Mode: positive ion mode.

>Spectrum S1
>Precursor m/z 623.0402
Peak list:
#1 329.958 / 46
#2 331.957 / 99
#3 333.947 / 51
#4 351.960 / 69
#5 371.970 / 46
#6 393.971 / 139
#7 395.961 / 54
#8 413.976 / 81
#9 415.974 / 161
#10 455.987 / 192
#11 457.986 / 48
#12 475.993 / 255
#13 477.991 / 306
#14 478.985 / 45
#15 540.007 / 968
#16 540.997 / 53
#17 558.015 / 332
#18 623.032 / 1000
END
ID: Reads as inorganic or metal-containing ion. This scan alone may not settle the call. Retention time: 508 s.

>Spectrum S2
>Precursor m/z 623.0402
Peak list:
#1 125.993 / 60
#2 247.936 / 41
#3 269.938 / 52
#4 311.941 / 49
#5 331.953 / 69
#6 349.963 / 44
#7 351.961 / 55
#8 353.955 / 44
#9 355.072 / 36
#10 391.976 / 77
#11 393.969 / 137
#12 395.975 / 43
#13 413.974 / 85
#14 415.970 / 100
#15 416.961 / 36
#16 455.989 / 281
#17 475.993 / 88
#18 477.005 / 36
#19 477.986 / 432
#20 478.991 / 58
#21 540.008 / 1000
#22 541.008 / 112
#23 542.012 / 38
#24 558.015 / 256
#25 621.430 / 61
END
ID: Reads as inorganic or metal-containing ion. This scan alone may not settle the call. Retention time: 632 s.

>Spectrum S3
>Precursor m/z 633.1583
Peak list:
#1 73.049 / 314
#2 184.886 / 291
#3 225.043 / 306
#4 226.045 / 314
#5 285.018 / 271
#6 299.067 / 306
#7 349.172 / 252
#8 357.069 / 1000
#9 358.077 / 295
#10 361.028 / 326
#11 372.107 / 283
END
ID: Reads as siloxane background ion. This scan alone may not settle the call. Retention time: 540 s.

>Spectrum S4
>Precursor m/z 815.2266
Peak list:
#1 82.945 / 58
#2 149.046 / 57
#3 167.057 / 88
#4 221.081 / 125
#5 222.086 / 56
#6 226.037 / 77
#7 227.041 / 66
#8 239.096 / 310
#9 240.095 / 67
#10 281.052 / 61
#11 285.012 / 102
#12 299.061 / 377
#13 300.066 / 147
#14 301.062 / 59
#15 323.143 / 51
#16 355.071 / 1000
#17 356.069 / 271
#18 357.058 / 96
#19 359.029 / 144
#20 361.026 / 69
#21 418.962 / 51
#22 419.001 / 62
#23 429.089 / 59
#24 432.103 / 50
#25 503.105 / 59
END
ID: Reads as siloxane background ion. Retention time: 627 s.

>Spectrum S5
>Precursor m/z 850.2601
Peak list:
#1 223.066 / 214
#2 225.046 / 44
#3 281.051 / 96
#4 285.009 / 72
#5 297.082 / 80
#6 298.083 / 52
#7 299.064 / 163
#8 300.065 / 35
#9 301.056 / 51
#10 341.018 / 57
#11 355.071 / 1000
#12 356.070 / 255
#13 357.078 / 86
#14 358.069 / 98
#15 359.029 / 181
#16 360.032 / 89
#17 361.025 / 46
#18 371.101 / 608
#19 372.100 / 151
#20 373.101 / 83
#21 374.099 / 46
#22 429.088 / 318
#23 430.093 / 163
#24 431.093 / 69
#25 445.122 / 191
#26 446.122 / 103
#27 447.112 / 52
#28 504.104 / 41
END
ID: Reads as siloxane background ion. Retention time: 624 s.

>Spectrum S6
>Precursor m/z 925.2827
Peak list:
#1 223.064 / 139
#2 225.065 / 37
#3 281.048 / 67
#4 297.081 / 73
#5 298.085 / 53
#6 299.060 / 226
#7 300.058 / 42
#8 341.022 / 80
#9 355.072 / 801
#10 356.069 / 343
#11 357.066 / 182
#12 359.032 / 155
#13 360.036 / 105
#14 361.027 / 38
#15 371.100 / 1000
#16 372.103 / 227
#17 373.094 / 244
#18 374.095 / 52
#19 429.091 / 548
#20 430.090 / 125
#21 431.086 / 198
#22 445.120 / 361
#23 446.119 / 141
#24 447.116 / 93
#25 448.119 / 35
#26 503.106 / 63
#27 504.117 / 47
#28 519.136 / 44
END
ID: Reads as siloxane background ion. Retention time: 654 s.

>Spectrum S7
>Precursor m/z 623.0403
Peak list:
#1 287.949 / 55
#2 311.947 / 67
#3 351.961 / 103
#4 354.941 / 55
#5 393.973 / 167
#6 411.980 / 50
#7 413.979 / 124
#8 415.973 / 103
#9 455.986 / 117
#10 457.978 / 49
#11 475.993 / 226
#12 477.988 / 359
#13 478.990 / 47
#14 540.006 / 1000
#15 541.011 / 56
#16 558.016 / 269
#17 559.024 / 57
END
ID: Reads as inorganic or metal-containing ion. This scan alone may not settle the call. Retention time: 476 s.

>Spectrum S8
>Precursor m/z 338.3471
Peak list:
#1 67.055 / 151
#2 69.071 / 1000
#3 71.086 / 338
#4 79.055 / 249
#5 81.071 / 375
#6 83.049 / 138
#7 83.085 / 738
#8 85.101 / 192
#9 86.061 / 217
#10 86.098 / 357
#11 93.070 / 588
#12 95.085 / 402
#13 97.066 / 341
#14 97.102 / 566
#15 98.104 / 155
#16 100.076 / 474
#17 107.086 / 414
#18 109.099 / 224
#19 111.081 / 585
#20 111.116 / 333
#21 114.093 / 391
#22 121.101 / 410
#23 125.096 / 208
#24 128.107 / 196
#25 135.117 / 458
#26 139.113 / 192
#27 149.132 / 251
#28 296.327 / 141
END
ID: Ion C22H44NO+, likely [M+H]+ of C22H43NO; structure open. Retention time: 615 s.
Fragment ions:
67.055 C5H7+
69.071 C5H9+
71.086 C5H11+
79.055 C6H7+
81.071 C6H9+
83.049 C5H7O+
83.085 C6H11+
85.101 C6H13+
86.061 C4H8NO+
86.098 C5H12N+
93.070 C7H9+
95.085 C7H11+
97.066 C6H9O+
97.102 C7H13+
100.076 C5H10NO+
107.086 C8H11+
109.099 C8H13+
111.081 C7H11O+
111.116 C8H15+
121.101 C9H13+
125.096 C8H13O+
128.107 C7H14NO+
135.117 C10H15+
139.113 C9H15O+ (loss of C13H29N)
149.132 C11H17+ (loss of C11H27NO)
296.327 C20H42N+ (loss of C2H2O)

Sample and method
Acquired on: maXis
Run type: blank
Dataset: IBD Severity Part 2 Human Samples
Keywords: Human, IBD, Fecal, Serum
